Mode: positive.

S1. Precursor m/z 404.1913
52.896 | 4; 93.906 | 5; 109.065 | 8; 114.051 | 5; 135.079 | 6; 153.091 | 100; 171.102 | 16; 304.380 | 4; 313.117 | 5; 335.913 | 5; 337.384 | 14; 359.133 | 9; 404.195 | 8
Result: Ion C18H30NO9+, likely [M+NH4]+ of C18H26O9; structure open. This scan alone may not settle the call. Estimated probability 0.84. Retention time: 4.9 min.
Peaks:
- 404.195: C18H30NO9+ (precursor)
- 359.133: C16H23O9+ (loss of C2H7N)
- 171.102: C9H15O3+
- 153.091: C9H13O2+
- 109.065: C7H9O+

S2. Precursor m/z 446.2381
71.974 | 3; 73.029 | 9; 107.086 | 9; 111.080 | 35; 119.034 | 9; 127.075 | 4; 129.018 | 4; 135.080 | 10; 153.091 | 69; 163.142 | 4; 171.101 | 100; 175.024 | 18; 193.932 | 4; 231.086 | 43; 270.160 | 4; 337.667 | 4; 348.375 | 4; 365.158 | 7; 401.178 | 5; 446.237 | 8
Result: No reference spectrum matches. No confident formula. Small ions: 107.086 C8H11+, 73.029 C3H5O2+. Retention time: 6.4 min.

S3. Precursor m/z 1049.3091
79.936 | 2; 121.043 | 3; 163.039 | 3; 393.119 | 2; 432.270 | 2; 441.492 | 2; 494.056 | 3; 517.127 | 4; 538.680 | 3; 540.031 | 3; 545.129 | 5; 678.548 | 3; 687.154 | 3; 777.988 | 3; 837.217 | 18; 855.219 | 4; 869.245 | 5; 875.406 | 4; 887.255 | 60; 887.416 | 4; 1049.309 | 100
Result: Ion C46H58NaO26+, likely [M+Na]+ of C46H58O26; structure open. Estimated probability 0.76. Retention time: 4.6 min.
Possible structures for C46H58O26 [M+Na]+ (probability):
- Lavaudioside C, CC1C(OC(=O)C=Cc2ccc(O)c(O)c2)CC2C(C(=O)OCC(O)C(O)C(O)C(O)COC3OC(COC(=O)C=Cc4ccc(O)c(O)c4)C(O)C(O)C3O)=COC(OC3OC(CO)C(O)C(O)C3O)C21: 10%
- CC=C1C(OC2OC(CO)C(O)C(O)C2O)OC=C(C(=O)OC)C1CC(=O)OCC1OC(OCCc2ccc(O)c(OC3OC(CO)C(O)C(O)C3O)c2)C(O)C(O)C1OC(=O)C=Cc1ccc(O)c(O)c1 (in silico): 3%
- not listed: 87%
Peaks:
- 1049.309: C46H58NaO26+ (precursor)
- 887.255: C40H48NaO21+
- 869.245: C40H46NaO20+
- 393.119: C19H21O9+
- 163.039: C9H7O3+

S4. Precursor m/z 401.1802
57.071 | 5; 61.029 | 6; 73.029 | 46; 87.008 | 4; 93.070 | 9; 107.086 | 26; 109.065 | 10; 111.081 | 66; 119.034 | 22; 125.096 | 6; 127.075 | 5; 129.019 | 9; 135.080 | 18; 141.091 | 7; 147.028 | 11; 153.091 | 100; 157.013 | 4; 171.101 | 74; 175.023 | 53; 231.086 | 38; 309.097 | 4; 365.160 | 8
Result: Best ion formula, uncertain: C19H29O9+. Estimated probability 0.81. Retention time: 6.4 min.
Peaks:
- 365.160: C19H25O7+ (loss of 2 H2O)
- 231.086: C10H15O6+
- 175.023: C6H7O6+
- 171.101: C9H15O3+
- 157.013: C6H5O5+
- 153.091: C9H13O2+
- 147.028: C5H7O5+
- 141.091: C8H13O2+
- 135.080: C9H11O+
- 129.019: C5H5O4+
- 127.075: C7H11O2+
- 125.096: C8H13O+
- 119.034: C4H7O4+
- 111.081: C7H11O+
- 109.065: C7H9O+
- 107.086: C8H11+
- 93.070: C7H9+
- 73.029: C3H5O2+
- 61.029: C2H5O2+
- 57.071: C4H9+

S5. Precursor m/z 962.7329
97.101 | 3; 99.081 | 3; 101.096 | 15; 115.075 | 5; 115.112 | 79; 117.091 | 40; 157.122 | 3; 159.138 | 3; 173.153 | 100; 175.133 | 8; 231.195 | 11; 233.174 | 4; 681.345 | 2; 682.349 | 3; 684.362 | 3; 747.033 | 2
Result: Best ion formula, uncertain: C49H104NO16+. Estimated probability 0.50. Retention time: 8.2 min.
Possible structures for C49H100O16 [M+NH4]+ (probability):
- CCCCOCC(C)OCC(C)OCC(C)OCC(C)OCC(C)OCC(C)OCC(C)OCC(C)OCC(C)OCC(C)OCC(C)OCC(C)OCC(C)OCC(C)OCC(C)O (in silico): 13%
- not listed: 87%
Peaks:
- 231.195: C13H27O3+
- 175.133: C9H19O3+
- 173.153: C10H21O2+
- 117.091: C6H13O2+
- 115.112: C7H15O+
- 115.075: C6H11O2+
- 101.096: C6H13O+

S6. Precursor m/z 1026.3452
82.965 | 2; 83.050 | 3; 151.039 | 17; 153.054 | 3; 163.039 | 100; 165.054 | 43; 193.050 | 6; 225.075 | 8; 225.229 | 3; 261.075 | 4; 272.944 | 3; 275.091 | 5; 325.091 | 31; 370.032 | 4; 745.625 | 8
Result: Best ion formula, uncertain: C46H60NO25+. Estimated probability 0.72. Retention time: 5.1 min.
Peaks:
- 325.091: C15H17O8+
- 275.091: C15H15O5+
- 225.075: C11H13O5+
- 193.050: C10H9O4+
- 165.054: C9H9O3+
- 163.039: C9H7O3+
- 151.039: C8H7O3+

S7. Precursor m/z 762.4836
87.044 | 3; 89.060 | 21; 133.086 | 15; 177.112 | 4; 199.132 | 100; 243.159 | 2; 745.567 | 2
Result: Best ion formula, uncertain: C35H72NO16+. Estimated probability 0.57. Retention time: 6.2 min.
Peaks:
- 199.132: C11H19O3+
- 177.112: C8H17O4+
- 133.086: C6H13O3+
- 89.060: C4H9O2+

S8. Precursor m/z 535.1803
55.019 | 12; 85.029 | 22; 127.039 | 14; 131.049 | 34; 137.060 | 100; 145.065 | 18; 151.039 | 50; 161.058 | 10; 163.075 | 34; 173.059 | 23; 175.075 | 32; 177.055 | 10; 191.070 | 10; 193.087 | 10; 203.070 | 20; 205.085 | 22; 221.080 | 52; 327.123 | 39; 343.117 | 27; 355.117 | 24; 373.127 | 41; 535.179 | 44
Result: Likely COc1cc(C2OCC3(O)C(c4ccc(OC5OC(CO)C(O)C(O)C5O)c(OC)c4)OCC23O)ccc1O or a close isomer (C26H32O13, [M+H-H2O]+). Estimated probability 0.71. Retention time: 4.8 min.
Peaks:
- 535.179: C26H31O12+ (precursor)
- 373.127: C20H21O7+
- 355.117: C20H19O6+
- 343.117: C19H19O6+
- 327.123: C19H19O5+
- 221.080: C12H13O4+
- 205.085: C12H13O3+
- 203.070: C12H11O3+
- 193.087: C11H13O3+
- 191.070: C11H11O3+
- 177.055: C10H9O3+
- 175.075: C11H11O2+
- 173.059: C11H9O2+
- 163.075: C10H11O2+
- 151.039: C8H7O3+
- 145.065: C10H9O+
- 137.060: C8H9O2+
- 131.049: C9H7O+
- 127.039: C6H7O3+
- 85.029: C4H5O2+
- 55.019: C3H3O+

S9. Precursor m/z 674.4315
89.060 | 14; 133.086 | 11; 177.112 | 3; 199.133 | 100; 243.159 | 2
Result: Ion C31H64NO14+, likely [M+NH4]+ of C31H60O14; structure open. Estimated probability 0.76. Retention time: 6.2 min.
Peaks:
- 199.133: C11H19O3+
- 133.086: C6H13O3+
- 89.060: C4H9O2+

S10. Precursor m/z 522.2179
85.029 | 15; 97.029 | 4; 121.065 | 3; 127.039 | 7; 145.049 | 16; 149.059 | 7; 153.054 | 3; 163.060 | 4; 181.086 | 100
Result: [M+NH4]+ of C22H32O13; a weak lead is C=CCc1cc(OC)c(OC2OC(CO)C(O)C(O)C2O)c(OC2OC(CO)C(O)C(O)C2O)c1 or something close to it. Estimated probability 0.51. Retention time: 4.2 min.
Peaks:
- 181.086: C10H13O3+
- 149.059: C9H9O2+
- 145.049: C6H9O4+
- 127.039: C6H7O3+
- 85.029: C4H5O2+

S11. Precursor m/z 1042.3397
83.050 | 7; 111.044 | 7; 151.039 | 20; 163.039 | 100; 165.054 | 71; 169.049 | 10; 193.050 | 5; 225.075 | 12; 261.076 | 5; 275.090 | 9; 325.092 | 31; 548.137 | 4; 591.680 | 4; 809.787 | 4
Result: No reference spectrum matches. No confident formula. Small ions: 111.044 C6H7O2+, 83.050 C5H7O+. Retention time: 4.8 min.

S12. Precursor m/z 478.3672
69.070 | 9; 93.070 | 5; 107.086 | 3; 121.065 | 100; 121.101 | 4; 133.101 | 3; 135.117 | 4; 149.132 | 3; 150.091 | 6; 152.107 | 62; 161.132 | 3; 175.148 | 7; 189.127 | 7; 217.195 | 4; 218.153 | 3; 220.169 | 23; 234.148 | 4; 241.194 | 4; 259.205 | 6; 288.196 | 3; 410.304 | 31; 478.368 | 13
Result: Ion C32H48NO2+, likely [M+H]+ of C32H47NO2; structure open. Estimated probability 0.73. Retention time: 8.3 min.
Possible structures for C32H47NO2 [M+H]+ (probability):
- CCC=CCC=CCC=CCC=CCCCCC(=O)N(C)CCc1ccc(OCC=C(C)C)cc1 (in silico): 11%
- not listed: 89%
Peaks:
- 478.368: C32H48NO2+ (precursor)
- 410.304: C27H40NO2+ (loss of C5H8)
- 259.205: C18H27O+
- 220.169: C14H22NO+
- 217.195: C16H25+
- 189.127: C13H17O+
- 175.148: C13H19+
- 152.107: C9H14NO+
- 150.091: C9H12NO+
- 135.117: C10H15+
- 121.065: C8H9O+
- 93.070: C7H9+
- 69.070: C5H9+

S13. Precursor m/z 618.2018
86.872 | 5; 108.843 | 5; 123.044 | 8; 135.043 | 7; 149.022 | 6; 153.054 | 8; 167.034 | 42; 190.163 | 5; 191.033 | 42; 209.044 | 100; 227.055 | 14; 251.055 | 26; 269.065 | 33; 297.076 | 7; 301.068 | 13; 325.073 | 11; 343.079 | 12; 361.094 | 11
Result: Best ion formula, uncertain: C26H36NO16+. Estimated probability 0.79. Retention time: 3.7 min.
Peaks:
- 361.094: C18H17O8+
- 325.073: C18H13O6+
- 297.076: C17H13O5+
- 269.065: C12H13O7+
- 251.055: C12H11O6+
- 227.055: C10H11O6+
- 209.044: C10H9O5+
- 191.033: C10H7O4+
- 167.034: C8H7O4+
- 135.043: C8H7O2+
- 123.044: C7H7O2+

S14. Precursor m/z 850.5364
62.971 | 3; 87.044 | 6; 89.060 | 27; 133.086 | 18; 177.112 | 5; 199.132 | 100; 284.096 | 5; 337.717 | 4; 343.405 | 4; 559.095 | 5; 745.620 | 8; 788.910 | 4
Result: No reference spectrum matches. No confident formula. Small ions: 89.060 C4H9O2+, 87.044 C4H7O2+. Often a marker: 89.060 (polyethylene glycol unit); isomers are possible. Retention time: 6.2 min.

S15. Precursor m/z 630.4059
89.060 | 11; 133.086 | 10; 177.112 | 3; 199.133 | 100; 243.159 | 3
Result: Best ion formula, uncertain: C29H60NO13+. Estimated probability 0.54. Retention time: 6.2 min.
Peaks:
- 199.133: C11H19O3+
- 133.086: C6H13O3+
- 89.060: C4H9O2+

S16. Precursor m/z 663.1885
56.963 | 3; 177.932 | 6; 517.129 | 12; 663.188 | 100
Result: Best ion formula, uncertain: C29H36NaO16+. This scan alone may not settle the call. Retention time: 3.5 min.

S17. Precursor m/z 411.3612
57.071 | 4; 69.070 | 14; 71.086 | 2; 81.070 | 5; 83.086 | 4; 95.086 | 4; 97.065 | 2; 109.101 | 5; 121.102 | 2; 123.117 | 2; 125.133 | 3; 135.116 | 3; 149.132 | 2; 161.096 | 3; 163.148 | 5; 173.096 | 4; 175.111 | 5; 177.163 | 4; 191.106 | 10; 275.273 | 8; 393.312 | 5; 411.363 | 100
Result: Best ion formula, uncertain: C29H47O+. Estimated probability 0.50. Retention time: 7.7 min.
Peaks:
- 411.363: C29H47O+ (precursor)
- 275.273: C20H35+
- 177.163: C13H21+
- 175.111: C12H15O+
- 173.096: C12H13O+
- 163.148: C12H19+
- 161.096: C11H13O+
- 149.132: C11H17+
- 135.116: C10H15+
- 125.133: C9H17+
- 123.117: C9H15+
- 121.102: C9H13+
- 109.101: C8H13+
- 97.065: C6H9O+
- 95.086: C7H11+
- 83.086: C6H11+
- 81.070: C6H9+
- 71.086: C5H11+
- 69.070: C5H9+
- 57.071: C4H9+

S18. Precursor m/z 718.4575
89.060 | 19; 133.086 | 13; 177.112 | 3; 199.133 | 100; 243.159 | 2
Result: Ion C33H68NO15+, likely [M+NH4]+ of C33H64O15; structure open. Estimated probability 0.74. Retention time: 6.2 min.
Peaks:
- 199.133: C11H19O3+
- 133.086: C6H13O3+
- 89.060: C4H9O2+

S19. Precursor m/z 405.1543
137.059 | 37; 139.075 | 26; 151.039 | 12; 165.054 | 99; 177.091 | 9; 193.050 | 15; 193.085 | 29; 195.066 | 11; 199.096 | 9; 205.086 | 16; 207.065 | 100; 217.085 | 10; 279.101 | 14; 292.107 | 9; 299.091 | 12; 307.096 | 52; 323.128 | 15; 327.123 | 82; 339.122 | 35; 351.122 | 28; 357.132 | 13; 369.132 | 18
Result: Best ion formula, uncertain: C21H25O8+. Estimated probability 0.80. Retention time: 4.8 min.
Peaks:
- 351.122: C21H19O5+ (loss of 3 H2O)
- 339.122: C20H19O5+ (loss of CH6O3)
- 327.123: C19H19O5+ (loss of C2H6O3)
- 323.128: C20H19O4+ (loss of CH6O4)
- 307.096: C19H15O4+ (loss of C2H10O4)
- 299.091: C17H15O5+
- 279.101: C18H15O3+
- 217.085: C13H13O3+
- 207.065: C11H11O4+
- 205.086: C12H13O3+
- 195.066: C10H11O4+
- 193.085: C11H13O3+
- 193.050: C10H9O4+
- 177.091: C11H13O2+
- 165.054: C9H9O3+
- 151.039: C8H7O3+
- 139.075: C8H11O2+
- 137.059: C8H9O2+

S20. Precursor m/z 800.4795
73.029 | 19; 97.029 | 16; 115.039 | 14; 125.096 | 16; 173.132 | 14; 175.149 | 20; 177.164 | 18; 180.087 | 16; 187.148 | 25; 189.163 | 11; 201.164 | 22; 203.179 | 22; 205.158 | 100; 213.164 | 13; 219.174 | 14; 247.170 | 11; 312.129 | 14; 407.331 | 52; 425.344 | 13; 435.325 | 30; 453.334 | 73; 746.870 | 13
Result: Likely 3-Ara-28-Glc-Bayogenin, CC1(C)CCC2(C(=O)OC3OC(CO)C(O)C(O)C3O)CCC3(C)C(=CCC4C5(C)CC(O)C(OC6OCC(O)C(O)C6O)C(C)(CO)C5CCC43C)C2C1 or a close isomer (C41H66O14, [M+NH4]+). Class: Prenol lipids. Estimated probability 0.82. Retention time: 5.6 min.
Possible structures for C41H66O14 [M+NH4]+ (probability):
- CC1(C)CCC2(C(=O)OC3OC(CO)C(O)C(O)C3OC3OCC(O)C(O)C3O)CCC3(C)C(=CCC4C5(C)CC(O)C(O)C(C)(CO)C5CCC43C)C2C1: 5%
- 3-Ara-28-Glc-Bayogenin, CC1(C)CCC2(C(=O)OC3OC(CO)C(O)C(O)C3O)CCC3(C)C(=CCC4C5(C)CC(O)C(OC6OCC(O)C(O)C6O)C(C)(CO)C5CCC43C)C2C1: 3%
- CC1CCC2(C(=O)OC3OC(CO)C(O)C(O)C3OC3OCC(O)C(O)C3O)CCC3(C)C(=CCC4C5(C)CC(O)C(O)C(C)(CO)C5CCC43C)C2C1C: 3%
- not listed: 89%
Peaks:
- 435.325: C30H43O2+
- 425.344: C29H45O2+
- 407.331: C29H43O+
- 312.129: C11H22NO9+
- 247.170: C16H23O2+
- 219.174: C15H23O+
- 213.164: C16H21+
- 205.158: C14H21O+
- 203.179: C15H23+
- 201.164: C15H21+
- 189.163: C14H21+
- 187.148: C14H19+
- 180.087: C6H14NO5+
- 177.164: C13H21+
- 175.149: C13H19+
- 173.132: C13H17+
- 125.096: C8H13O+
- 115.039: C5H7O3+
- 97.029: C5H5O2+
- 73.029: C3H5O2+

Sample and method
Organism: Osmanthus fragrans
MS platform: Orbitrap Fusion
Material: stem
Setting: botanical garden, adult live plants
Data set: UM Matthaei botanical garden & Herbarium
Keywords: Plant peptides
Accession: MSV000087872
